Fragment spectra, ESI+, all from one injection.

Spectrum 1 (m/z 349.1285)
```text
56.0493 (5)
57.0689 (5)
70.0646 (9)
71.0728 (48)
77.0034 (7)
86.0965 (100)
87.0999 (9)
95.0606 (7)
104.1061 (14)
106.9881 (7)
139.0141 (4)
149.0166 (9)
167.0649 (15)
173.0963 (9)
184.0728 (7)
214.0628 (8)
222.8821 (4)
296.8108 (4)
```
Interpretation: Tentatively C[N+](C)(C)CCOP(=O)([O-])OP(=O)([O-])OCC[N+](C)(C)C (C10H26N2O7P2, [M+H]+). This scan alone may not settle the call. Eluted at 1.0 min.
Peaks: m/z 56.0493 C3H6N+ | m/z 57.0689 C4H9+ | m/z 70.0646 C4H8N+ | m/z 86.0965 C5H12N+ | m/z 95.0606 C5H7N2+ | m/z 104.1061 C5H14NO+ | m/z 139.0141 C5H3N2O3+ | m/z 184.0728 C5H15NO4P+ | m/z 214.0628 C9H13NO3P+
Chance of each structure for C10H26N2O7P2 [M+H]+: 0.51 C[N+](C)(C)CCOP(=O)([O-])OP(=O)([O-])OCC[N+](C)(C)C | 0.49 something else

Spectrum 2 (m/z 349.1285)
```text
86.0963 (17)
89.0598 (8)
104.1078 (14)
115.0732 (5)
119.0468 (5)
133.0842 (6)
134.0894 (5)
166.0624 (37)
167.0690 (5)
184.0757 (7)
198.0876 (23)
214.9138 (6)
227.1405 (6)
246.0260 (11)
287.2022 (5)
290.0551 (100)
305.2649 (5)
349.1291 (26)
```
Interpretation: Tentatively C[N+](C)(C)CCOP(=O)([O-])OP(=O)([O-])OCC[N+](C)(C)C (C10H26N2O7P2, [M+H]+). This scan alone may not settle the call. Eluted at 1.0 min.
Peaks: m/z 86.0963 C5H12N+ | m/z 89.0598 C4H9O2+ | m/z 104.1078 C5H14NO+ | m/z 166.0624 C5H13NO3P+ | m/z 227.1405 C9H24O4P+ | m/z 290.0551 C7H18NO7P2+ (loss of C3H9N) | m/z 349.1291 C10H27N2O7P2+ precursor
Chance of each structure for C10H26N2O7P2 [M+H]+: 0.51 C[N+](C)(C)CCOP(=O)([O-])OP(=O)([O-])OCC[N+](C)(C)C | 0.49 something else

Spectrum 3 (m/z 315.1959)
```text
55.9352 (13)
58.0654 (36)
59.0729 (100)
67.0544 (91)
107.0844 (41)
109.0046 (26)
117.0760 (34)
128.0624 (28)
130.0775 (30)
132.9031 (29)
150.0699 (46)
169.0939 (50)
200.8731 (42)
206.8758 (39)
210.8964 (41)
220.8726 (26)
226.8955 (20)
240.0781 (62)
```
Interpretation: The ion is C20H27O3+. This scan alone may not settle the call. Much of the strong signal is not assigned to this ion. Eluted at 0.9 min.

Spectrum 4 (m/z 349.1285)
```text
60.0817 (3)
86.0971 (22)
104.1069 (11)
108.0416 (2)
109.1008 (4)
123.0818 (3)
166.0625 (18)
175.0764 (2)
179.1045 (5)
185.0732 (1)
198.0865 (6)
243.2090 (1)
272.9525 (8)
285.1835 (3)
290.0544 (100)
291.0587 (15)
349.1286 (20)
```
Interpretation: Tentatively C[N+](C)(C)CCOP(=O)([O-])OP(=O)([O-])OCC[N+](C)(C)C (C10H26N2O7P2, [M+H]+). Eluted at 1.0 min.
Peaks: m/z 86.0971 C5H12N+ | m/z 104.1069 C5H14NO+ | m/z 109.1008 C8H13+ | m/z 166.0625 C5H13NO3P+ | m/z 290.0544 C7H18NO7P2+ (loss of C3H9N) | m/z 349.1286 C10H27N2O7P2+ precursor
Chance of each structure for C10H26N2O7P2 [M+H]+: 0.53 C[N+](C)(C)CCOP(=O)([O-])OP(=O)([O-])OCC[N+](C)(C)C | 0.47 something else

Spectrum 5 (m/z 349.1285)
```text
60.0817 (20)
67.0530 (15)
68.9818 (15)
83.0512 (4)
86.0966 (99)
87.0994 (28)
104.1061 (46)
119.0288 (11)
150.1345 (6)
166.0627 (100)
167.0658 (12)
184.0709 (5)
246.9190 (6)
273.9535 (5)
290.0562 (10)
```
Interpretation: Tentatively C[N+](C)(C)CCOP(=O)([O-])OP(=O)([O-])OCC[N+](C)(C)C (C10H26N2O7P2, [M+H]+). This scan alone may not settle the call. Eluted at 1.0 min.
Peaks: m/z 60.0817 C3H10N+ | m/z 86.0966 C5H12N+ | m/z 104.1061 C5H14NO+ | m/z 166.0627 C5H13NO3P+ | m/z 290.0562 C7H18NO7P2+ (loss of C3H9N)
Chance of each structure for C10H26N2O7P2 [M+H]+: 0.51 C[N+](C)(C)CCOP(=O)([O-])OP(=O)([O-])OCC[N+](C)(C)C | 0.49 something else

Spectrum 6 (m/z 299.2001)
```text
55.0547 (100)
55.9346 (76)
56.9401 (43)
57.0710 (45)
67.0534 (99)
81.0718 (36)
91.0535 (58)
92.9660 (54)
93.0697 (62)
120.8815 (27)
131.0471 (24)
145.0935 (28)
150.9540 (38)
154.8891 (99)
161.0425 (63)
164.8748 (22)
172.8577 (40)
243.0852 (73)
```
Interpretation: The ion is C20H27O2+. Much of the strong signal is not assigned to this ion. Eluted at 0.9 min.

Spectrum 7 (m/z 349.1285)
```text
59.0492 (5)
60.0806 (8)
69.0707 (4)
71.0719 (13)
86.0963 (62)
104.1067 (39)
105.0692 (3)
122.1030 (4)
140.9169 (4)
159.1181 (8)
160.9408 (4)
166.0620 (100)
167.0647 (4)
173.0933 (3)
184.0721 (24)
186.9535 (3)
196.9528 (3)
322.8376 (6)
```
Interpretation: Tentatively C[N+](C)(C)CCOP(=O)([O-])OP(=O)([O-])OCC[N+](C)(C)C (C10H26N2O7P2, [M+H]+). This scan alone may not settle the call. Eluted at 1.0 min.
Peaks: m/z 59.0492 C3H7O+ | m/z 60.0806 C3H10N+ | m/z 86.0963 C5H12N+ | m/z 104.1067 C5H14NO+ | m/z 166.0620 C5H13NO3P+ | m/z 184.0721 C9H12O4+•
Chance of each structure for C10H26N2O7P2 [M+H]+: 0.51 C[N+](C)(C)CCOP(=O)([O-])OP(=O)([O-])OCC[N+](C)(C)C | 0.49 something else

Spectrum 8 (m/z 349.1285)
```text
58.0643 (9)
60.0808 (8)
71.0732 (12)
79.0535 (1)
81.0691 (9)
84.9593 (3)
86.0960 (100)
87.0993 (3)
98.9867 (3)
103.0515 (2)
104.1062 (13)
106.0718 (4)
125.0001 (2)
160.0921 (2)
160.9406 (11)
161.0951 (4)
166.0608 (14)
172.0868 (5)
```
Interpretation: Tentatively C[N+](C)(C)CCOP(=O)([O-])OP(=O)([O-])OCC[N+](C)(C)C (C10H26N2O7P2, [M+H]+). This scan alone may not settle the call. Eluted at 1.0 min.
Peaks: m/z 58.0643 C3H8N+ | m/z 60.0808 C3H10N+ | m/z 81.0691 C6H9+ | m/z 86.0960 C5H12N+ | m/z 104.1062 C5H14NO+
Chance of each structure for C10H26N2O7P2 [M+H]+: 0.51 C[N+](C)(C)CCOP(=O)([O-])OP(=O)([O-])OCC[N+](C)(C)C | 0.49 something else

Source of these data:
Species: Tunicata
MS platform: 6545 Q-TOF LC/MS
Study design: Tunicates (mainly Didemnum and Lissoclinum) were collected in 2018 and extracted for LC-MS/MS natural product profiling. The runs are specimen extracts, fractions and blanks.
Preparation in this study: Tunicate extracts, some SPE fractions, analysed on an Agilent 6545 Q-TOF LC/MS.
Method: Agilent 6545 Q-TOF LC/MS
Material: tunicate
Dataset: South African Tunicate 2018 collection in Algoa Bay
